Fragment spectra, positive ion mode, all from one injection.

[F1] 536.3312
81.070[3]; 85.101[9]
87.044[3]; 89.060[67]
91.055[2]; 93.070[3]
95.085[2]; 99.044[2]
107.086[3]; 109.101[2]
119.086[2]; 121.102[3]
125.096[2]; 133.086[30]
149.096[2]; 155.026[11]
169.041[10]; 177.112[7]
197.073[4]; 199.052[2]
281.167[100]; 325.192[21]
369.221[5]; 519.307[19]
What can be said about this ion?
Small ions: 133.086 C6H13O3+, 89.060 C4H9O2+, 85.101 C6H13+. Retention time: 400 s.

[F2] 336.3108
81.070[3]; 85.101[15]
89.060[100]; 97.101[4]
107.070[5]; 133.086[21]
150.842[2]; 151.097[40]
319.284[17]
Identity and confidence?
Likely Triethylene Glycol Monododecyl Ether, CCCCCCCCCCCCOCCOCCOCCO or a close isomer (C18H38O4, [M+NH4]+). Likely class: Organooxygen compounds. (p = 0.72). Retention time: 399 s.
Fragment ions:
  319.284 C18H39O4+ loss of NH3
  151.097 C6H15O4+
  107.070 C4H11O3+
  85.101 C6H13+
Possible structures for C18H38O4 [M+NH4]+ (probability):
  72% Triethylene Glycol Monododecyl Ether, CCCCCCCCCCCCOCCOCCOCCO
  6% 2-[2-[2-(10-methylundecoxy)ethoxy]ethoxy]ethanol, CC(C)CCCCCCCCCOCCOCCOCCO
  5% 2-[2-[2-(3-methylundecoxy)ethoxy]ethoxy]ethanol, CCCCCCCCC(C)CCOCCOCCOCCO
  4% 2-[2-[2-(9-methylundecoxy)ethoxy]ethoxy]ethanol, CCC(C)CCCCCCCCOCCOCCOCCO
  3% 2-[2-[2-(5-methylundecoxy)ethoxy]ethoxy]ethanol, CCCCCCC(C)CCCCOCCOCCOCCO
  10% not listed

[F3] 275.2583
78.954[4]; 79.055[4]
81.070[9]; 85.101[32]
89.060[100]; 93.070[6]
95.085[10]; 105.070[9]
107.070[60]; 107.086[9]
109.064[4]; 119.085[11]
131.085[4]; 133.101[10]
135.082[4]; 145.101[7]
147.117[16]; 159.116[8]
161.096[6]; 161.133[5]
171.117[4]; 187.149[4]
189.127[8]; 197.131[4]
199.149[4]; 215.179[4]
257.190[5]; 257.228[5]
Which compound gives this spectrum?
[M+H]+ of C16H34O3; a weak lead is 2-(2-dodecoxyethoxy)ethanol, CCCCCCCCCCCCOCCOCCO or something close to it. (p = 0.50). Retention time: 400 s.
Fragment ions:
  107.086 C8H11+
  107.070 C4H11O3+
  95.085 C7H11+
  93.070 C7H9+
  85.101 C6H13+
  81.070 C6H9+
  79.055 C6H7+
Possible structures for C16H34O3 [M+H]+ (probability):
  36% 2-(2-dodecoxyethoxy)ethanol, CCCCCCCCCCCCOCCOCCO
  64% not listed

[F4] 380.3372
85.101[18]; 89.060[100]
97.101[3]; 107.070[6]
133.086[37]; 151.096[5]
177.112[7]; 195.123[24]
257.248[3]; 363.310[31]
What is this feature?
Likely 3,6,9,12-Tetraoxatetracosan-1-ol, CCCCCCCCCCCCOCCOCCOCCOCCO or a close isomer (C20H42O5, [M+NH4]+). Likely class: Organooxygen compounds. (p = 0.83). Retention time: 397 s.
Fragment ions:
  363.310 C20H43O5+ loss of NH3
  195.123 C8H19O5+
  151.096 C6H15O4+
  107.070 C4H11O3+
  85.101 C6H13+
Possible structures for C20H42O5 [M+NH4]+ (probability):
  83% 3,6,9,12-Tetraoxatetracosan-1-ol, CCCCCCCCCCCCOCCOCCOCCOCCO
  6% 2-[2-[2-[2-(3-methylundecoxy)ethoxy]ethoxy]ethoxy]ethanol, CCCCCCCCC(C)CCOCCOCCOCCOCCO
  11% not listed

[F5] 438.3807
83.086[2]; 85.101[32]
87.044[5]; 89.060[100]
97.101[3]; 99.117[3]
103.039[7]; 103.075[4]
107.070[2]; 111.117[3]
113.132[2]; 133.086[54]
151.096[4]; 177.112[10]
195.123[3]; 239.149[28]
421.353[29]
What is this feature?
Ion formula probably C23H52NO6+. This scan alone may not settle the call. (p = 0.67). Retention time: 396 s.
Fragment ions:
  421.353 C23H49O6+ loss of NH3
  239.149 C10H23O6+
  103.039 C4H7O3+
  87.044 C4H7O2+
  85.101 C6H13+
Possible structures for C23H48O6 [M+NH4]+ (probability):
  21% 2-[2-[2-[2-(2-tridecoxyethoxy)ethoxy]ethoxy]ethoxy]ethanol, CCCCCCCCCCCCCOCCOCCOCCOCCOCCO
  79% not listed

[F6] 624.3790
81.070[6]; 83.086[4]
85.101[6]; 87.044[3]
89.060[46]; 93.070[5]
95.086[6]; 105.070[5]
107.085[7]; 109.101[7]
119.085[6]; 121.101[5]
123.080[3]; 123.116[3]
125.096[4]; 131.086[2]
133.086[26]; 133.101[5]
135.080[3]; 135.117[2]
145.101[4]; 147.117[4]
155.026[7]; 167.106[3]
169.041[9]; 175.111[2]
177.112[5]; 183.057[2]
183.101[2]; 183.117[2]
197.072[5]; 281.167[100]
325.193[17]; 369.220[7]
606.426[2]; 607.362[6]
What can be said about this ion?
Ranked ion formulas (unconfirmed): C30H60NO8P2+ (96% of fragment height). Small ions: 133.101 C10H13+, 133.086 C6H13O3+, 119.085 C9H11+, 109.101 C8H13+, 107.085 C8H11+, 95.086 C7H11+, 93.070 C7H9+, 89.060 C4H9O2+, 85.101 C6H13+, 81.070 C6H9+. Retention time: 398 s.

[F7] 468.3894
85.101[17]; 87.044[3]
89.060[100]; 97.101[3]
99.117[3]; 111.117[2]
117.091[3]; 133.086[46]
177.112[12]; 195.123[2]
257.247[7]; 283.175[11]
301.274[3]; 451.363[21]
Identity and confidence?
Likely formula C24H50O7 ([M+NH4]+, ion C24H54NO7+). Likely class: Organooxygen compounds. (p = 0.82). Retention time: 395 s.
Fragment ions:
  451.363 C24H51O7+ loss of NH3
  283.175 C12H27O7+
  257.247 C16H33O2+
  85.101 C6H13+
Possible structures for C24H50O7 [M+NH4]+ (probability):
  38% Hexaethylene glycol monododecyl ether, CCCCCCCCCCCCOCCOCCOCCOCCOCCOCCO
  5% CCCCCCCCCCC(C)OCCOCCOCCOCCOCCOCCO (in silico)
  57% not listed

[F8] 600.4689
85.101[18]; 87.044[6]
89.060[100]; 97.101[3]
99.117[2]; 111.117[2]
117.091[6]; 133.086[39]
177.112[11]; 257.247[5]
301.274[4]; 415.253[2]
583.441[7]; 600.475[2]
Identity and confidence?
[M+NH4]+ of C30H62O10; a weak lead is CCCCCCCCCCOCC(C)OCC(C)OCCOCCOCCOCCOCCOCCOCCO or something close to it. Likely class: Organooxygen compounds. (p = 0.50). Retention time: 393 s.
Fragment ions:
  600.475 C30H66NO10+ precursor
  583.441 C30H63O10+ loss of NH3
  301.274 C18H37O3+
  257.247 C16H33O2+
  177.112 C8H17O4+
  133.086 C6H13O3+
  117.091 C6H13O2+
  89.060 C4H9O2+
  87.044 C4H7O2+
  85.101 C6H13+
Possible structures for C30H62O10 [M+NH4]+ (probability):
  50% CCCCCCCCCCOCC(C)OCC(C)OCCOCCOCCOCCOCCOCCOCCO
  3% Polidocanol, CCCCCCCCCCCCOCCOCCOCCOCCOCCOCCOCCOCCOCCO
  47% not listed

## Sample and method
Study organism: Homo sapiens
MS platform: Q Exactive
Study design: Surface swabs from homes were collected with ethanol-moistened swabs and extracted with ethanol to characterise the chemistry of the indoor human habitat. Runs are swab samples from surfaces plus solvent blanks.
Material: surface swab
Extract: ethanol
Setting: house
Project: Homechem LCMS data
Keywords: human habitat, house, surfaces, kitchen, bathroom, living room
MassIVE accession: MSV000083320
